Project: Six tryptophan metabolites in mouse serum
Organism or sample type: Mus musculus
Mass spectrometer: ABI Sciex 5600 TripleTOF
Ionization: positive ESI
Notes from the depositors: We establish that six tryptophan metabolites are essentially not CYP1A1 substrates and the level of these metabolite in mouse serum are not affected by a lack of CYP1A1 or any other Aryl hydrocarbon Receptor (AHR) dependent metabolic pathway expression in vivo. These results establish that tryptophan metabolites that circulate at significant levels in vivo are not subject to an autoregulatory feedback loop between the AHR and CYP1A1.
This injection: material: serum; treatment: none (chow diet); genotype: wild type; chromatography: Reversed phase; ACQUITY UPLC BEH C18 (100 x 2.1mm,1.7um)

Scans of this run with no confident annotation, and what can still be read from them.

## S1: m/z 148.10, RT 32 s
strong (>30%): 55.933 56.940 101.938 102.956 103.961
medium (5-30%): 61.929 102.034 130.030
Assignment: Likely inorganic or metal-containing ion. This scan alone may not settle the call. Estimated probability 0.78.

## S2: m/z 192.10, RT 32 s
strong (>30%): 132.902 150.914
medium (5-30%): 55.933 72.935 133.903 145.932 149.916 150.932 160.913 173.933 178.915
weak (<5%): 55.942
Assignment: Likely inorganic or metal-containing ion. Estimated probability 0.80.

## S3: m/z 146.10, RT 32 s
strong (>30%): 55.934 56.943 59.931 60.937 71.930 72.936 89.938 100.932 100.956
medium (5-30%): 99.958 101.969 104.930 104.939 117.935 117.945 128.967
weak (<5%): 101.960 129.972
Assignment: Likely inorganic or metal-containing ion. Estimated probability 0.80.

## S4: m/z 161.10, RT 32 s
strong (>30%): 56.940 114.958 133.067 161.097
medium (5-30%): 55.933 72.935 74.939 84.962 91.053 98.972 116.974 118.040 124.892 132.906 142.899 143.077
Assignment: Likely inorganic or metal-containing ion. Estimated probability 0.80.

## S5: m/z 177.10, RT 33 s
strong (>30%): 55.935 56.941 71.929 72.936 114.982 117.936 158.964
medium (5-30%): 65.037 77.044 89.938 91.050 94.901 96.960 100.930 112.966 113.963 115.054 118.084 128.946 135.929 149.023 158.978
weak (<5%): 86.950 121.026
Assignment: Likely inorganic or metal-containing ion. Estimated probability 0.80.

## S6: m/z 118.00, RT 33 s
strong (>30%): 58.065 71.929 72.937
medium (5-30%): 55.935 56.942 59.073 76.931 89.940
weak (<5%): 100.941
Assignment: Likely inorganic or metal-containing ion. Estimated probability 0.80.

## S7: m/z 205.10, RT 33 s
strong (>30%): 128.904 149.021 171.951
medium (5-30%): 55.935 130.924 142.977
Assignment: Likely inorganic or metal-containing ion. This scan alone may not settle the call. Estimated probability 0.78.

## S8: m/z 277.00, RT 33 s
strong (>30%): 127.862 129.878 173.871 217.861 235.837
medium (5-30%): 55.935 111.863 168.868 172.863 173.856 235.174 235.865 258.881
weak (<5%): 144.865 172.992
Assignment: Likely inorganic or metal-containing ion. Estimated probability 0.80.

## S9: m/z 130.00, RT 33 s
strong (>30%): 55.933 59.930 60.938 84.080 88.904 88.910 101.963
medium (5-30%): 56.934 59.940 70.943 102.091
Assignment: Likely inorganic or metal-containing ion. This scan alone may not settle the call. Estimated probability 0.78.

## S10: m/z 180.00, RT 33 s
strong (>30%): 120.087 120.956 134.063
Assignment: Likely inorganic or metal-containing ion. This scan alone may not settle the call. Estimated probability 0.78.

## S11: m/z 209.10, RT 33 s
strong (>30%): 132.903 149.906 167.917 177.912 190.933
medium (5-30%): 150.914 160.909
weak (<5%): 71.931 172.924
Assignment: Likely inorganic or metal-containing ion. Estimated probability 0.80.

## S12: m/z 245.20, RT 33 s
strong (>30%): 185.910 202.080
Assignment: Likely inorganic or metal-containing ion. This scan alone may not settle the call. Estimated probability 0.78.

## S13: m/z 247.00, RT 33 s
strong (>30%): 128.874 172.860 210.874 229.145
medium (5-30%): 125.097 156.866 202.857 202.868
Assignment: Likely inorganic or metal-containing ion. Estimated probability 0.80.

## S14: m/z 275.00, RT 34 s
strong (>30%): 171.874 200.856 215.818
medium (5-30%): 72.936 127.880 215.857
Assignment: Likely inorganic or metal-containing ion. Estimated probability 0.80.

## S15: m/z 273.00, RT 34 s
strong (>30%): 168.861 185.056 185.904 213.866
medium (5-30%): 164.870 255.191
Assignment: Likely inorganic or metal-containing ion. This scan alone may not settle the call. Estimated probability 0.78.

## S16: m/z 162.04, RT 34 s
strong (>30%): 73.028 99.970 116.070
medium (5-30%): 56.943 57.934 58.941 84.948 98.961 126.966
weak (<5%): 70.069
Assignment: Low-mass fragments fit 73.028 C3H5O2+.

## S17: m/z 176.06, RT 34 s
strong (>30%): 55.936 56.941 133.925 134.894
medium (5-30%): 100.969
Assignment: Likely inorganic or metal-containing ion. This scan alone may not settle the call. Estimated probability 0.78.

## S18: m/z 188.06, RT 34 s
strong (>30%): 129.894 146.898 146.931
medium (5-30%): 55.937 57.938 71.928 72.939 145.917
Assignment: Likely inorganic or metal-containing ion. Estimated probability 0.80.

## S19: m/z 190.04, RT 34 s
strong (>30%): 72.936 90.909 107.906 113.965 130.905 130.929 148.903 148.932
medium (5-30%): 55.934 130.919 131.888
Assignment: Likely inorganic or metal-containing ion. This scan alone may not settle the call. Estimated probability 0.78.
